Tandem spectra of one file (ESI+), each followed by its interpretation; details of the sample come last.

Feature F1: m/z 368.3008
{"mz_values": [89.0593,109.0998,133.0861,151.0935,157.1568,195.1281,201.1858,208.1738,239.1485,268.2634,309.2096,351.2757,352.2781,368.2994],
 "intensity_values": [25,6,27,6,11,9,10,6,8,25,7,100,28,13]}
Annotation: Tentative composition C18H42NO6+. Retention time: 5.5 min.
Peaks:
  368.2994: precursor
  351.2757: C18H39O6+ (NH3 lost)
  268.2634: C17H34NO+ (CH8O5 lost)
  239.1485: C10H23O6+ (C8H19N lost)
  201.1858: C12H25O2+ (C6H17NO4 lost)
  133.0861: C6H13O3+
  89.0593: C4H9O2+

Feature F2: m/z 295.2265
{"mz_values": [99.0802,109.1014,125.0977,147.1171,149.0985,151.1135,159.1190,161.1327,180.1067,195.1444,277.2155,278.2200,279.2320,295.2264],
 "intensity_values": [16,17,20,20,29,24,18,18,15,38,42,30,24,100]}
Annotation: Composition C18H31O3+; not identified further. Retention time: 5.6 min.

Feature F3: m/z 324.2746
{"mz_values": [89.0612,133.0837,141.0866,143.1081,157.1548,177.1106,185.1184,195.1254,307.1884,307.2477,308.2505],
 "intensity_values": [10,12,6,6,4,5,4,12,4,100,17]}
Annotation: C16H38NO5+; most likely C16H34O5 as [M+NH4]+. No structure assigned. This scan alone may not settle the call. Retention time: 5.5 min.
Possible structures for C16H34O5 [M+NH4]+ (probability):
  CCCCCCCCOCCOCCOCCOCCO 0.33
  something else 0.67
Peaks:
  307.2477: C16H35O5+ (NH3 lost)

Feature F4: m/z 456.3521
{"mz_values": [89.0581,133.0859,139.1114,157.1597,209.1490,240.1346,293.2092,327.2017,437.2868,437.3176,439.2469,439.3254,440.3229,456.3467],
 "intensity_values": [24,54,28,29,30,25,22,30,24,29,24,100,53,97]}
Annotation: Mass differences fit NH3 to 439.3254. Low-mass fragments fit 157.1597 C10H21O+. No formula scored well. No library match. Retention time: 5.6 min.

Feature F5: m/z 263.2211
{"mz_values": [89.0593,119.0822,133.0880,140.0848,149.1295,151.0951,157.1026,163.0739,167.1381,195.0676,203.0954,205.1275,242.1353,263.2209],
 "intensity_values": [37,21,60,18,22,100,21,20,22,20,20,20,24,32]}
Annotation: Tentative composition C14H31O4+. This scan alone may not settle the call. Much of the strong signal is not assigned to this ion. Retention time: 5.4 min.

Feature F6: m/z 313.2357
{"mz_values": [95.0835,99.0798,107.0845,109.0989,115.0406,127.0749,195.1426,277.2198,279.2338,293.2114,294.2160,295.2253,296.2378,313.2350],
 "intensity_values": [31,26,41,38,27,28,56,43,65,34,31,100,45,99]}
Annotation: Tentative composition C18H33O4+. This scan alone may not settle the call. Much of the strong signal is not assigned to this ion. Retention time: 5.6 min.

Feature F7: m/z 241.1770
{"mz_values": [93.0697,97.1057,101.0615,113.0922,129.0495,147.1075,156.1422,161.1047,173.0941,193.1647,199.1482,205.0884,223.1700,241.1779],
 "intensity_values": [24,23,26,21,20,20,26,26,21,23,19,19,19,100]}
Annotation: Tentative composition C12H26NaO3+. This scan alone may not settle the call. Much of the strong signal is not assigned to this ion. Retention time: 5.7 min.

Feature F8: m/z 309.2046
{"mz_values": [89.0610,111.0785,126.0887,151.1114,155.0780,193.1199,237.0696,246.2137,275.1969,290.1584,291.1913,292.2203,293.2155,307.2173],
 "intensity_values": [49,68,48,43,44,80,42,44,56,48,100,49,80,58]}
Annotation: Tentative composition C18H29O4+. This scan alone may not settle the call. Much of the strong signal is not assigned to this ion. Retention time: 5.7 min.

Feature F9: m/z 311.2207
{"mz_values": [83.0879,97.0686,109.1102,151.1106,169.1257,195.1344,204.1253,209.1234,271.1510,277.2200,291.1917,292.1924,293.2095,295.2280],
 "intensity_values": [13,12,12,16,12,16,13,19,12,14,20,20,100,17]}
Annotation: Composition C18H31O4+; not identified further. This scan alone may not settle the call. Much of the strong signal is not assigned to this ion. Retention time: 5.8 min.

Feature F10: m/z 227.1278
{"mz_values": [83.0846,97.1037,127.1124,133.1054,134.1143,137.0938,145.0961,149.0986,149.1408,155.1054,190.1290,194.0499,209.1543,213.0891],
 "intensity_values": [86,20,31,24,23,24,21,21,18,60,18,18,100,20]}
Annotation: C12H19O4+; most likely C12H18O4 as [M+H]+. No structure assigned. Much of the strong signal is not assigned to this ion. Retention time: 5.5 min.

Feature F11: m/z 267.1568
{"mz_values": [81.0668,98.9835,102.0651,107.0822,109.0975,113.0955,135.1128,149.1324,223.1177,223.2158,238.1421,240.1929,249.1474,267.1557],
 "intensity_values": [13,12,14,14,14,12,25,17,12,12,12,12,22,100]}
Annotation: Tentative composition C13H24NaO4+. Retention time: 5.7 min.

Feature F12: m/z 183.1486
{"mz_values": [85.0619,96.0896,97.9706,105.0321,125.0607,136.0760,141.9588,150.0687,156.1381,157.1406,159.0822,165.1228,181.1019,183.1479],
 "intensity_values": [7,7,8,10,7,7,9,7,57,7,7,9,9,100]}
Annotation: Tentative composition C10H19N2O+. This scan alone may not settle the call. Retention time: 5.6 min.

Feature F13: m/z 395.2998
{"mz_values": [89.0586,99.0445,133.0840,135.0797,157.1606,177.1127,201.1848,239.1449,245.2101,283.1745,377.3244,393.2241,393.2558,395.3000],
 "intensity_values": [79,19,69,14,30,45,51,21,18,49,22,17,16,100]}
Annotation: Tentative composition C20H43O7+. This scan alone may not settle the call. Retention time: 5.5 min.

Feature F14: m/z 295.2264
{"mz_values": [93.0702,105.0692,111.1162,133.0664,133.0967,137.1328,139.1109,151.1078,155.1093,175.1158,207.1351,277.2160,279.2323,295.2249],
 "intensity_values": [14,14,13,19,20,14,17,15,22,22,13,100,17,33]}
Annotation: Composition C18H31O3+; not identified further. Retention time: 5.6 min.

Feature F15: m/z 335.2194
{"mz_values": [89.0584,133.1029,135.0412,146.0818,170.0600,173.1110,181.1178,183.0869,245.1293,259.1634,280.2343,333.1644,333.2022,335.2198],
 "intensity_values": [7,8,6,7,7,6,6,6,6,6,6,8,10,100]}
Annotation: Tentative composition C18H32NaO4+. This scan alone may not settle the call. Retention time: 5.6 min.

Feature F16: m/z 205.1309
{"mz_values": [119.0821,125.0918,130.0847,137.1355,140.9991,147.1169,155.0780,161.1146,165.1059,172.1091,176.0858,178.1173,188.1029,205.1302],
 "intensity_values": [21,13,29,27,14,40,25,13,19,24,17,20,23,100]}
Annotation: Tentative composition C10H18N2NaO+. This ion alone may not settle the call. Retention time: 5.7 min.

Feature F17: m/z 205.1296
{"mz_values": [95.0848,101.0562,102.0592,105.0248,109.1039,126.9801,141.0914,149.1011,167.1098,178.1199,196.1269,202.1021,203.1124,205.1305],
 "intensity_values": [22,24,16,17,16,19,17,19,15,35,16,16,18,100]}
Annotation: Low-mass fragments fit 95.0848 C7H11+. No formula scored well. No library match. Retention time: 5.6 min.

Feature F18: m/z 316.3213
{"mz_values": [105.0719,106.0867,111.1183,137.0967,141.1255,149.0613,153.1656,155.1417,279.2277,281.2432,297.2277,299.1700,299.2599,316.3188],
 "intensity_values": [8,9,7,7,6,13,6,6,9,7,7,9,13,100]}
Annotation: Tentative composition C19H42NO2+. Retention time: 5.8 min.

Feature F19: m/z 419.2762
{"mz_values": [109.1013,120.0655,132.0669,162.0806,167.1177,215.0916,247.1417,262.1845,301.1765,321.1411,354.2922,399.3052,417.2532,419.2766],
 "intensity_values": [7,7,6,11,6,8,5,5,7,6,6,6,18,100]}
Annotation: Low-mass fragments fit 120.0655 C4H10NO3+, 109.1013 C8H13+. No formula scored well. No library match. Retention time: 5.8 min.

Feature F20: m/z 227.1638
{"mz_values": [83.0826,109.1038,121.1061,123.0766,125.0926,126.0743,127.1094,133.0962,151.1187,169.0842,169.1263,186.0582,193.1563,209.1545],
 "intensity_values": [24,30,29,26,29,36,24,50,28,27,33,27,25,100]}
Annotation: Composition C13H23O3+; not identified further. Much of the strong signal is not assigned to this ion. Retention time: 5.7 min.

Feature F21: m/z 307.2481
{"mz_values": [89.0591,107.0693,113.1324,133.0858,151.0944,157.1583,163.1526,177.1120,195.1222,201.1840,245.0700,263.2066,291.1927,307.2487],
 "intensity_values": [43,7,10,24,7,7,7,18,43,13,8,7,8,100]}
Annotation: C16H35O5+; most likely C16H34O5 as [M+H]+. No structure assigned. Retention time: 5.5 min.
Possible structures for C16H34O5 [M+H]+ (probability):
  CCCCCCCCOCCOCCOCCOCCO 0.50
  something else 0.50
Peaks:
  307.2487: precursor
  201.1840: C12H25O2+ (C4H10O3 lost)
  195.1222: C8H19O5+ (C8H16 lost)
  177.1120: C8H17O4+ (C8H18O lost)
  157.1583: C10H21O+ (C6H14O4 lost)
  133.0858: C6H13O3+ (C10H22O2 lost)
  113.1324: C8H17+ (C8H18O5 lost)
  107.0693: C4H11O3+
  89.0591: C4H9O2+

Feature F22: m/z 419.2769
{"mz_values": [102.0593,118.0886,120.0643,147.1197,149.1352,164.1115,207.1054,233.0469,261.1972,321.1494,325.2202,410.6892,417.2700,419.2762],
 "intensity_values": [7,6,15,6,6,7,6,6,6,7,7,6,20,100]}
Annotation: No formula scored well. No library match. Retention time: 5.7 min.

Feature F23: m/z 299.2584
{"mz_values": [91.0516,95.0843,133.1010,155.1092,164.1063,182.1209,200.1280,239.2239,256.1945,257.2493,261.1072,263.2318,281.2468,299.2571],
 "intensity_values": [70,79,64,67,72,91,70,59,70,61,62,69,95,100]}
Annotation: Composition C18H35O3+; not identified further. Much of the strong signal is not assigned to this ion. Retention time: 5.8 min.

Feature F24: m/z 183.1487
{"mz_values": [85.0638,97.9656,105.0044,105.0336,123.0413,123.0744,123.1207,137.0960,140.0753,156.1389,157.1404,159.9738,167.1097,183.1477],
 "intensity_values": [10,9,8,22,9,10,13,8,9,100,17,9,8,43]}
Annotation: C10H19N2O+; most likely C10H18N2O as [M+H]+. No structure assigned. This scan alone may not settle the call. Retention time: 5.6 min.
Peaks:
  183.1477: precursor
  156.1389: C9H18NO+ (HCN lost)
  137.0960: C9H13O+ (CH6N2 lost)
  85.0638: C5H9O+ (C5H10N2 lost)

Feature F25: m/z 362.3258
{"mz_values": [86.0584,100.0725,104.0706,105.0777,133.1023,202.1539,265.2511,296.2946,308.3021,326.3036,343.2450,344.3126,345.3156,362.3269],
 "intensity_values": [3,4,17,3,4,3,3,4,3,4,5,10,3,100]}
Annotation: Tentative composition C20H44NO4+. This scan alone may not settle the call. Retention time: 5.6 min.

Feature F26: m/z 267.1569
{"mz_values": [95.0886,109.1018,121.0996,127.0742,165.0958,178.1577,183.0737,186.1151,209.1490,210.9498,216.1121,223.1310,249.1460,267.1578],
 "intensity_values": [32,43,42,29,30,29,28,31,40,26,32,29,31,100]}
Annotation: Tentative composition C13H24NaO4+. The call may need more than this one scan. Retention time: 5.7 min.

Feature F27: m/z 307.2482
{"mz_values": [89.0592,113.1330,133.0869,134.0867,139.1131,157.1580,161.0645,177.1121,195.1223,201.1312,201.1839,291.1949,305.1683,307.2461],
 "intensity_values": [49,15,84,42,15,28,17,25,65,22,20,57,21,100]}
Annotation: C16H35O5+; most likely C16H34O5 as [M+H]+. No structure assigned. Retention time: 5.5 min.

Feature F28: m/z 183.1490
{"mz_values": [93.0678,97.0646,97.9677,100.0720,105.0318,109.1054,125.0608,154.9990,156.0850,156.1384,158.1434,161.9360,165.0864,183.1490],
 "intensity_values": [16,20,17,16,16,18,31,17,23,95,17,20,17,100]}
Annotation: Tentative composition C10H19N2O+. Much of the strong signal is not assigned to this ion. Retention time: 5.6 min.

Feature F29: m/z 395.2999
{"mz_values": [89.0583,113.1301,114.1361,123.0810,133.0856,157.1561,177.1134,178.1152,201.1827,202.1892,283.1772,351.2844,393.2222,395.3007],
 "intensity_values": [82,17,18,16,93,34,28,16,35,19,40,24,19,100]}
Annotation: Tentative composition C20H43O7+. This scan alone may not settle the call. Retention time: 5.5 min.

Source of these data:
Listed for the study as a whole: Homo sapiens, environmental samples
MS platform: maXis
Preparation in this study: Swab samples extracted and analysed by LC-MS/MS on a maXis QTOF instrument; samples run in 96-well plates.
Material: house wall surface
Title: Amazon skin and environmental samples
